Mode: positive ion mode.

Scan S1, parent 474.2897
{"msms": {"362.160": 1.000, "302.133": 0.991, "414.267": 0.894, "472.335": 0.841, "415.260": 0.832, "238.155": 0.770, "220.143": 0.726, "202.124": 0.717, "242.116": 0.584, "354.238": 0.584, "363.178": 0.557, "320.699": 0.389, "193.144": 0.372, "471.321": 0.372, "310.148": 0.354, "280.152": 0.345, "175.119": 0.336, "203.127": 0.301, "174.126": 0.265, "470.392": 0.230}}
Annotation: Losses from the precursor: C2H4O2 to 414.267. Tentative composition C25H41NNaO6+. This scan alone may not settle the call. RT = 234 s

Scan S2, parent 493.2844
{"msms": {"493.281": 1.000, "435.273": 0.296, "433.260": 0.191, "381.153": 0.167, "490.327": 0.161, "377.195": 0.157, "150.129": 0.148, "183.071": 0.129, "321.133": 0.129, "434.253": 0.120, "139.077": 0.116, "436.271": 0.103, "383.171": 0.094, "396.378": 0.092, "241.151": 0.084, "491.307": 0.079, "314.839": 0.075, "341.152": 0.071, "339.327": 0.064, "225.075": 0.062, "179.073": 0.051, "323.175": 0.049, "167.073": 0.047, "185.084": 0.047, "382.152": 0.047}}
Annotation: Losses from the precursor: C2H4O2 to 433.260. Tentative composition C25H42NaO8+. This scan alone may not settle the call. RT = 241 s

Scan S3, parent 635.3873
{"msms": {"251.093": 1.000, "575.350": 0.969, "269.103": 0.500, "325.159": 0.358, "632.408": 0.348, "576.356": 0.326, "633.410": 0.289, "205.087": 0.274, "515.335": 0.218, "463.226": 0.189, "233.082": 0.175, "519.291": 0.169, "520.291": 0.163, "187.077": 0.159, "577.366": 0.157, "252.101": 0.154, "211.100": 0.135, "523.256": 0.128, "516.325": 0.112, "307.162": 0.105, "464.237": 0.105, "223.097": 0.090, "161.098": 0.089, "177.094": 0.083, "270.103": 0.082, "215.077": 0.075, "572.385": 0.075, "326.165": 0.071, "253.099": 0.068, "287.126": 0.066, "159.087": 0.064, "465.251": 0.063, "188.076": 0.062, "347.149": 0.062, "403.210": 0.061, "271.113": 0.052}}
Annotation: Ion C33H56NaO10+, likely [M+Na]+ of C33H56O10; structure open. RT = 294 s

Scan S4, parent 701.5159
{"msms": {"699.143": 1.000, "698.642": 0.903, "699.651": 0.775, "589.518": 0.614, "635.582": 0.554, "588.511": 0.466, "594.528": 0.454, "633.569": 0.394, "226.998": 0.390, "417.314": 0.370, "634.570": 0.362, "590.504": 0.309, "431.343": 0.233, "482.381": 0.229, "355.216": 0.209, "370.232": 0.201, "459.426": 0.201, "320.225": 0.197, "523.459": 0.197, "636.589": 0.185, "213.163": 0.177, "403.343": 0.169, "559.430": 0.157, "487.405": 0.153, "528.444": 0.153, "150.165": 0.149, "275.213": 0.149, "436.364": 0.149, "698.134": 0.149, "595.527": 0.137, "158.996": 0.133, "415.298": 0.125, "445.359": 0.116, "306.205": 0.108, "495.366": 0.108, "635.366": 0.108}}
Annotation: Tentative composition C39H74O8P+. RT = 358 s

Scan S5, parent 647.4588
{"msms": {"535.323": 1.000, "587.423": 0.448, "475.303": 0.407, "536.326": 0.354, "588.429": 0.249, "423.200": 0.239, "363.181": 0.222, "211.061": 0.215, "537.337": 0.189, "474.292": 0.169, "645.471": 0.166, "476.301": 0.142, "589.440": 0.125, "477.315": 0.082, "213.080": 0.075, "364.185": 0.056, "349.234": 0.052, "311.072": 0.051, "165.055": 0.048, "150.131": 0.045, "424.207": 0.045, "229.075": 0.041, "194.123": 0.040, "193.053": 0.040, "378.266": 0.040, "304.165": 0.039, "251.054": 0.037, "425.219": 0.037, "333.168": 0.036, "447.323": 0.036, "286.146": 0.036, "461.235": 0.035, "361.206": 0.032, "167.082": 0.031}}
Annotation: Peaks explained: 535.323 C28H48NaO8+, 475.303 C26H44NaO6+, 423.200 C20H32NaO8+. Tentative composition C36H64NaO8+. RT = 373 s

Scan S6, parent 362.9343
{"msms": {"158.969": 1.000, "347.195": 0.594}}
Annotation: Reads as inorganic or metal-containing ion. This scan alone may not settle the call. RT = 513 s

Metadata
Listed for the study as a whole: unidentified soil organisms, unidentified plant colonizing microorganisms
MS platform: micrOTOF-Q II
Preparation in this study: Swabs soaked in ethyl acetate used to sample plant surfaces and soil; extracts analysed by LC-MS on a micrOTOF-Q II.
This injection: extract: ethyl acetate; material: leaf swab
Title: Tomato Plant 3D Swabs with controls
